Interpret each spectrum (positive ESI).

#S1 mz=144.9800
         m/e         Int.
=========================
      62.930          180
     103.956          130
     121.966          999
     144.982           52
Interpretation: Reads as inorganic or metal-containing ion. A better scan would help confirm this. Retention 7.2 min.

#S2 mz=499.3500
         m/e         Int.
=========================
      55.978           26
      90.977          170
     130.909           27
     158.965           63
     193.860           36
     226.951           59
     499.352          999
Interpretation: The ion is C28H48N2NaO4+. Another ion of the same compound would help confirm this. Retention 7.2 min.

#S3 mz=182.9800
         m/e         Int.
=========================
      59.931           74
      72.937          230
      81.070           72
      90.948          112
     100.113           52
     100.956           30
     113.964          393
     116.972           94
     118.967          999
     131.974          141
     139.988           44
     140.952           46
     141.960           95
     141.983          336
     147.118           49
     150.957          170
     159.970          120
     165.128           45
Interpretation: Reads as inorganic or metal-containing ion. Retention 7.2 min.

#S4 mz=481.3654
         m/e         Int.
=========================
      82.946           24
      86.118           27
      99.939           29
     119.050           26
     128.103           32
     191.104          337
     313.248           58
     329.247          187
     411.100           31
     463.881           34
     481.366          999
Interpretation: Ion formula probably C30H50NaO3+. A better scan would help confirm this. Retention 7.2 min.
Annotated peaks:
- 481.366 C30H50NaO3+ (precursor)
- 329.247 C22H33O2+
- 191.104 C10H16NaO2+
- 119.050 C8H7O+

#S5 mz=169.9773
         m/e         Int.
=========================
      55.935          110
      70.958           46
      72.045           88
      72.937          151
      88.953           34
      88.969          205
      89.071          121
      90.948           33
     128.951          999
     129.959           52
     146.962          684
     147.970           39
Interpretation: Reads as inorganic or metal-containing ion. Retention 7.3 min.

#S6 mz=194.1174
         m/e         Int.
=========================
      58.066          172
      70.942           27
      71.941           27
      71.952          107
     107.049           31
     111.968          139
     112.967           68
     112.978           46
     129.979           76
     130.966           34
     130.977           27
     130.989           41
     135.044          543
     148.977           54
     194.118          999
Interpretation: Ion C11H16NO2+, likely [M]+ of C11H16NO2; structure open. Retention 7.4 min.
Structure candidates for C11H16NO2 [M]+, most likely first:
- (4-carboxyphenyl)methyl-trimethylazanium, C[N+](C)(C)Cc1ccc(C(=O)O)cc1 (0.53)
- none of these (0.47)
Annotated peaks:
- 194.118 C11H16NO2+ (precursor)
- 135.044 C8H7O2+
- 107.049 C7H7O+
- 58.066 C3H8N+

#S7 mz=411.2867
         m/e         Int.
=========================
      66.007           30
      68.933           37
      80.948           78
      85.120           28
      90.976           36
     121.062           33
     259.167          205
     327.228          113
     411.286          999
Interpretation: Ion formula probably C25H40NaO3+. A better scan would help confirm this. Retention 7.4 min.

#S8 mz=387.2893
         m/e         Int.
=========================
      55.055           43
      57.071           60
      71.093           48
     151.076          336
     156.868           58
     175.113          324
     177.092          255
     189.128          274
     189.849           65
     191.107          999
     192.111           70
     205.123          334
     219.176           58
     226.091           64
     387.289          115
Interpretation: Ion formula probably C25H39O3+. Retention 7.4 min.
Structure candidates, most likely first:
- 11'-Carboxy-gamma-chromanol, Cc1c(O)cc2c(c1C)OC(C)(CCCC(C)CCCC(C)CCC(=O)O)CC2 as [M+H-H2O]+ (0.25)
- CC(=O)C(C)CCCC(C)=CCCC1(C)CCc2c(C)c(O)c(C)c(C)c2O1 as [M+H]+ (0.06)
- none of these (0.69)
Annotated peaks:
- 387.289 C25H39O3+ (precursor)
- 205.123 C13H17O2+
- 191.107 C12H15O2+
- 189.128 C13H17O+
- 177.092 C11H13O2+
- 175.113 C12H15O+
- 151.076 C9H11O2+
- 57.071 C4H9+
- 55.055 C4H7+

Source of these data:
Sample origin: Rattus norvegicus
Mass spectrometer: Q Exactive
Preparation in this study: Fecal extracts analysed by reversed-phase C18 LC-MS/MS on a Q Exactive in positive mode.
Sample: treatment: control diet; setting: chronic disruption of rhythms; material: feces
Data set: ONR Primary - Rat - fecal
